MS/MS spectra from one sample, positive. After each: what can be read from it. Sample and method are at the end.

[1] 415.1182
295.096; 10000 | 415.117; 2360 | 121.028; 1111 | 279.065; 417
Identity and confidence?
Formula candidates: C22H20FO7+ 0.14. It comes off at 653 s.

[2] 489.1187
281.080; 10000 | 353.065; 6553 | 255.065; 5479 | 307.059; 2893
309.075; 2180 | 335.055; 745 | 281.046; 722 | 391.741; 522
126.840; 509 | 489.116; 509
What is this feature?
Formula candidates: C22H26NaO9S+ 0.12. It comes off at 576 s.

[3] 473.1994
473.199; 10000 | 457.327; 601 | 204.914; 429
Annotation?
Ion formula probably C20H34NaO11+. Another ion of the same compound would help confirm this. It comes off at 637 s.

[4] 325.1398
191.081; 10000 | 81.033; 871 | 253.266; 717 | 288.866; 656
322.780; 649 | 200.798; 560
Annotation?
Ion formula probably C15H21N2O6+. (p = 0.51). It comes off at 446 s.
Structure candidates for C15H20N2O6 [M+H]+, most likely first: Quinoxalinedione + 2Methyl +, Cc1cc2[nH]c(=O)c(=O)n(CC(O)C(O)C(O)CO)c2cc1C, p=49%; something else, p=51%
Annotated peaks: m/z 191.081 C10H11N2O2+; m/z 81.033 C5H5O+

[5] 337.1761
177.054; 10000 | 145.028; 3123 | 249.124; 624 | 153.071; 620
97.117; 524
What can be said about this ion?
Ion formula probably C17H25N2O5+. (p = 0.84). It comes off at 412 s.
Annotated peaks: m/z 177.054 C10H9O3+; m/z 145.028 C9H5O2+

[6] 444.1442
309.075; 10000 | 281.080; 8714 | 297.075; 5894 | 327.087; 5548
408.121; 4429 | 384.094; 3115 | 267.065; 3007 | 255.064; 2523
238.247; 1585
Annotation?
Ion formula probably C26H22NO6+. (p = 0.68). It comes off at 620 s.
Structure candidates for C26H21NO6 [M+H]+, most likely first: COc1ccc2c(=O)c(Oc3ccc(C(=O)Nc4cccc(C(C)=O)c4)cc3)c(C)oc2c1, p=12%; something else, p=88%
Annotated peaks: m/z 408.121 C26H18NO4+; m/z 327.087 C21H13NO3+•; m/z 309.075 C18H13O5+; m/z 297.075 C17H13O5+; m/z 281.080 C17H13O4+; m/z 267.065 C16H11O4+; m/z 255.064 C15H11O4+

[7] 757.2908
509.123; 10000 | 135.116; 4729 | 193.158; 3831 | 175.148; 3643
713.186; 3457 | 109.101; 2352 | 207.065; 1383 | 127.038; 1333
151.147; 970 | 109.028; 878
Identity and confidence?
Formula candidates: C29H50N4O17P+ 0.16. Fragments with one fitting formula: 151.147 C11H19+, 135.116 C10H15+, 127.038 C6H7O3+, 109.101 C8H13+, 109.028 C6H5O2+. It comes off at 614 s.

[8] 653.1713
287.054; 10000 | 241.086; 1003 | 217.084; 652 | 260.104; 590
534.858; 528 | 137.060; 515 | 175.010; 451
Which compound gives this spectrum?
Ion formula probably C29H33O17+. (p = 0.90). It comes off at 603 s.
Structure candidates for C29H32O17 [M+H]+, most likely first: Luteolin 7-(6'''-acetylallosyl-(1->2)-glucoside), CC(=O)OCC1OC(OC2C(Oc3cc(O)c4c(=O)cc(-c5ccc(O)c(O)c5)oc4c3)OC(CO)C(O)C2O)C(O)C(O)C1O, p=14%; CC(=O)OCC1OC(OC2C(Oc3cc(O)c4c(=O)cc(-c5ccc(O)cc5)oc4c3O)OC(CO)C(O)C2O)C(O)C(O)C1O, p=4%; something else, p=82%
Annotated peaks: m/z 287.054 C15H11O6+; m/z 241.086 C15H13O3+; m/z 137.060 C8H9O2+

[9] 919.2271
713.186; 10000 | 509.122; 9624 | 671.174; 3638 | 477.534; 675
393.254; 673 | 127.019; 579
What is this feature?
Ion formula probably C43H44NaO21+. (p = 0.62). It comes off at 549 s.
Annotated peaks: m/z 509.122 C30H21O8+

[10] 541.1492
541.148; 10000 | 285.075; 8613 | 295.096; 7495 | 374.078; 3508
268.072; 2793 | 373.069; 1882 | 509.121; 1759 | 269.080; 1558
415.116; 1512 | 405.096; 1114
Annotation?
Losses from the precursor: CH4O to 509.121. It comes off at 572 s.

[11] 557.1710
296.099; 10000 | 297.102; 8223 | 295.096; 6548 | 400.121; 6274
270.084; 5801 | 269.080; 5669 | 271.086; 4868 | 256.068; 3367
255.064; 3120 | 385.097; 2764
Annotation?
No annotation. It comes off at 654 s.

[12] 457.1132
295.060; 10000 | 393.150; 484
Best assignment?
Ion formula probably C23H21O10+. It comes off at 581 s.

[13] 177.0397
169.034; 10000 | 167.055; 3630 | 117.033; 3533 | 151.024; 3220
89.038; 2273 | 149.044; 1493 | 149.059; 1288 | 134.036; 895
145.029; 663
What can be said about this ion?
Likely siloxane background ion. (p = 0.95). It comes off at 608 s.

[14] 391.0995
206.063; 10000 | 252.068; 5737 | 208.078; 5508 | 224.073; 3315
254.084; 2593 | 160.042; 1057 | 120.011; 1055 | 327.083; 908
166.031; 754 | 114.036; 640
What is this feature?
Formula candidates: C15H23N2O6S2+ 0.65; C18H20ClN4O2S+ 0.12. The first would be C15H22N2O6S2 as [M+H]+. If C15H23N2O6S2+: peaks explained: 254.084 C12H16NO3S+, 252.068 C12H14NO3S+, 224.073 C11H14NO2S+, 208.078 C11H14NOS+, 206.063 C11H12NOS+, 166.031 C8H8NOS+, 160.042 C6H10NO2S+, 120.011 C3H6NO2S+, 114.036 C5H8NS+. It comes off at 372 s.

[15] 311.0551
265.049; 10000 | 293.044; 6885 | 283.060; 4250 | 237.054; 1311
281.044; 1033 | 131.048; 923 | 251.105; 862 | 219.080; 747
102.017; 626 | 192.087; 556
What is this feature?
Likely formula C17H10O6 ([M+H]+, ion C17H11O6+). (p = 0.79). It comes off at 369 s.
Structure candidates for C17H10O6 [M+H]+, most likely first: OCc1c2cocc2c(O)c2c1oc1cc3occc3c(O)c12, p=9%; Sterigmatin, O=c1c2c(O)cccc2oc2cc3c(c(O)c12)C1C=COC1O3, p=9%; 2,3,10,11-tetrahydroxybenzo[a]xanthen-12-one, O=c1c2c(O)c(O)ccc2oc2ccc3cc(O)c(O)cc3c12, p=7%; De-O-methylsterigmatocystin, O=c1c2c(O)cccc2oc2c3c(cc(O)c12)OC1OC=CC31, p=5%; something else, p=70%
Annotated peaks: m/z 293.044 C17H9O5+; m/z 281.044 C16H9O5+; m/z 265.049 C16H9O4+; m/z 237.054 C15H9O3+; m/z 131.048 C9H7O+

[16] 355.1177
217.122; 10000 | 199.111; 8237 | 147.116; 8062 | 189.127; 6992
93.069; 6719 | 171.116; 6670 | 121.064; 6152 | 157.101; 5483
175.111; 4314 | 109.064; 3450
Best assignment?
Ion formula probably C20H19O6+. (p = 0.83). It comes off at 631 s.
Annotated peaks: m/z 199.111 C14H15O+; m/z 175.111 C12H15O+; m/z 171.116 C13H15+; m/z 157.101 C12H13+; m/z 121.064 C8H9O+; m/z 109.064 C7H9O+; m/z 93.069 C7H9+

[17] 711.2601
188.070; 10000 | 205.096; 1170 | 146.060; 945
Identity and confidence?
Formula candidates: C32H43N2O16+ 0.09. It comes off at 340 s.

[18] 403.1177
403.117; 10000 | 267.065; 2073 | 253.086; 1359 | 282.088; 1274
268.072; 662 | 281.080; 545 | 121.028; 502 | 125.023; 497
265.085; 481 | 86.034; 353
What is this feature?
Likely formula C24H18O6 ([M+H]+, ion C24H19O6+). It comes off at 607 s.

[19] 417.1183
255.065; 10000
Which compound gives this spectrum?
[M+H]+ of C21H20O9; a weak lead is Daidzin, O=c1c(-c2ccc(O)cc2)coc2cc(OC3OC(CO)C(O)C(O)C3O)ccc12 or something close to it. (p = 0.52). It comes off at 581 s.
Structure candidates for C21H20O9 [M+H]+, most likely first: Daidzin, O=c1c(-c2ccc(O)cc2)coc2cc(OC3OC(CO)C(O)C(O)C3O)ccc12, p=36%; something else, p=64%
Annotated peaks: m/z 255.065 C15H11O4+

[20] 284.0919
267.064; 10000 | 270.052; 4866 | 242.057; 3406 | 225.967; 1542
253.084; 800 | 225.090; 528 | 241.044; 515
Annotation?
Ion formula probably C16H14NO4+. (p = 0.83). It comes off at 541 s.
Annotated peaks: m/z 267.064 C16H11O4+; m/z 242.057 C14H10O4+•; m/z 225.090 C15H13O2+

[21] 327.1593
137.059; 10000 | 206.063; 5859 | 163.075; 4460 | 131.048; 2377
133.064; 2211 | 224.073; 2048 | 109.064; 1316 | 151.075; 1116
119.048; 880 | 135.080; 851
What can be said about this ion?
Composition C20H23O4+; not identified further. (p = 1.00). It comes off at 527 s.
Structure candidates for C20H26O6 [M+H-2H2O]+, most likely first: Secoisolariciresinol, COc1cc(CC(CO)C(CO)Cc2ccc(O)c(OC)c2)ccc1O, p=22%; COc1ccc(CC(CO)C(CO)Cc2ccc(O)c(OC)c2)cc1O (in silico), p=3%; something else, p=75%
Annotated peaks: m/z 163.075 C10H11O2+; m/z 151.075 C9H11O2+; m/z 137.059 C8H9O2+; m/z 135.080 C9H11O+; m/z 133.064 C9H9O+; m/z 131.048 C9H7O+; m/z 119.048 C8H7O+; m/z 109.064 C7H9O+

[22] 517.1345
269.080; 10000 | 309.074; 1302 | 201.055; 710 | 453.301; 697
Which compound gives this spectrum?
Likely 6'-Malonyl Ononin, COc1ccc(-c2coc3cc(OC4OC(COC(=O)CC(=O)O)C(O)C(O)C4O)ccc3c2=O)cc1 or a close isomer (C25H24O12, [M+H]+). (p = 0.84). It comes off at 622 s.
Structure candidates for C25H24O12 [M+H]+, most likely first: 6'-Malonyl Ononin, COc1ccc(-c2coc3cc(OC4OC(COC(=O)CC(=O)O)C(O)C(O)C4O)ccc3c2=O)cc1, p=33%; Cc1ccc(-c2coc3cc(OC4OC(COC(=O)CC(=O)O)C(O)C(O)C4O)cc(O)c3c2=O)cc1, p=3%; something else, p=64%
Annotated peaks: m/z 309.074 C18H13O5+; m/z 269.080 C16H13O4+; m/z 201.055 C12H9O3+

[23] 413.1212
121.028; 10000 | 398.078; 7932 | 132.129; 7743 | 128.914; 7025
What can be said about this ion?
Ion formula probably C17H26KO9+. Another ion of the same compound would help confirm this. It comes off at 619 s.

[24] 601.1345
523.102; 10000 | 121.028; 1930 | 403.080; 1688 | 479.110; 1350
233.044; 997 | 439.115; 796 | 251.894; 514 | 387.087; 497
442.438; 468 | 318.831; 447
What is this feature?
Ion formula probably C32H25O12+. It comes off at 622 s.

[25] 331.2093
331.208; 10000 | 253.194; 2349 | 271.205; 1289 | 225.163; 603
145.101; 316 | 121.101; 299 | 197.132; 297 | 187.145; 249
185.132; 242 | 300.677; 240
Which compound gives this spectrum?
Formula candidates: C21H31OS+ 0.54. If C21H31OS+: fragment formulas: 271.205 C19H27O+, 253.194 C19H25+, 225.163 C17H21+, 197.132 C15H17+, 185.132 C14H17+, 145.101 C11H13+, 121.101 C9H13+. It comes off at 631 s.

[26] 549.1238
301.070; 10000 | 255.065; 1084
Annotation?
Likely formula C25H24O14 ([M+H]+, ion C25H25O14+). (p = 0.70). It comes off at 618 s.
Structure candidates, most likely first: Peonidin 3-(6''-malonyl-glucoside), COc1cc(-c2[o+]c3cc(O)cc(O)c3cc2OC2OC(COC(=O)CC(=O)O)C(O)C(O)C2O)ccc1O as [M]+, p=13%; COc1c(OC2OC(COC(=O)CC(=O)O)C(O)C(O)C2O)cc2oc(-c3ccc(O)cc3)cc(=O)c2c1O as [M+H]+, p=10%; COc1c(OC2OC(COC(=O)CC(=O)O)C(O)C(O)C2O)cc2occ(-c3ccc(O)cc3)c(=O)c2c1O as [M+H]+, p=7%; Chrysoeriol 7-O-(6''-malonyl-glucoside), COc1cc(-c2cc(=O)c3c(O)cc(OC4OC(COC(=O)CC(=O)O)C(O)C(O)C4O)cc3o2)ccc1O as [M+H]+, p=4%; something else, p=66%
Annotated peaks: m/z 301.070 C16H13O6+; m/z 255.065 C15H11O4+

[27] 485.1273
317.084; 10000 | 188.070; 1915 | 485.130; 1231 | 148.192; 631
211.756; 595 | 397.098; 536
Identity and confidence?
Ion formula probably C19H26NaO13+. This scan alone may not settle the call. It comes off at 339 s.

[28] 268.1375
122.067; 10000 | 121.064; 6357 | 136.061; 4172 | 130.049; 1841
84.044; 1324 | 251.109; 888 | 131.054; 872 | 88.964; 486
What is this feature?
Tentatively gamma-glutamyltyramine, NC(CCC(=O)NCCc1ccc(O)cc1)C(=O)O (C13H18N2O4, [M+H]+). What was isolated is the M+1 isotope of that ion. (p = 0.66). It comes off at 272 s.

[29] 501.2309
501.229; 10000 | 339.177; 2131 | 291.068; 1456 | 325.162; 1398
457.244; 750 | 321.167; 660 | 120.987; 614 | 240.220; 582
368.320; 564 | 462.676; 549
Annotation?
Composition C22H38NaO11+; not identified further. This scan alone may not settle the call. It comes off at 560 s.

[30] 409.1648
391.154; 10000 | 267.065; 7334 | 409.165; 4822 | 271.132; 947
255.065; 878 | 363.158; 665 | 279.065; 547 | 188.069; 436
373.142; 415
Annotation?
Composition C24H25O6+; not identified further. It comes off at 574 s.

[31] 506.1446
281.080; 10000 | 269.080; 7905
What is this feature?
Ion formula probably C27H24NO9+. (p = 0.87). It comes off at 612 s.
Annotated peaks: m/z 281.080 C17H13O4+; m/z 269.080 C16H13O4+

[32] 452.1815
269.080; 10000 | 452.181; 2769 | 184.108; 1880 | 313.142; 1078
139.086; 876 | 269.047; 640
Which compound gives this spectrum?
Formula candidates: C24H26N3O6+ 0.69. The first would be C24H25N3O6 as [M+H]+. If C24H26N3O6+: fragment formulas: 313.142 C19H21O4+, 269.080 C16H13O4+, 184.108 C8H14N3O2+, 139.086 C7H11N2O+. It comes off at 590 s.

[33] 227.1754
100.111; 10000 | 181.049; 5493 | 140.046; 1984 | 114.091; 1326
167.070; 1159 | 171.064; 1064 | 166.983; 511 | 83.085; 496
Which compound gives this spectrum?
Ion formula probably C12H23N2O2+. (p = 0.74). It comes off at 381 s.
Annotated peaks: m/z 114.091 C6H12NO+; m/z 100.111 C6H14N+; m/z 83.085 C6H11+

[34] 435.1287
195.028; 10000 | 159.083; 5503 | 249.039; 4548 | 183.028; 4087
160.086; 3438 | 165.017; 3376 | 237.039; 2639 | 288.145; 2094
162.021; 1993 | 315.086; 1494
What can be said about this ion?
Likely formula C21H22O10 ([M+H]+, ion C21H23O10+). (p = 0.89). It comes off at 588 s.
Annotated peaks: m/z 249.039 C12H9O6+; m/z 237.039 C11H9O6+; m/z 195.028 C9H7O5+; m/z 183.028 C8H7O5+; m/z 165.017 C8H5O4+

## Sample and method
Species: Sorghum bicolor
MS platform: Orbitrap Fusion
Method: HSS T3 reversed-phase LC, positive ESI, Orbitrap Fusion
Strain: accession PI56
Material: root
Title: Sorghum Root Metabolomics
Keywords: Sorghum, root, plant
MassIVE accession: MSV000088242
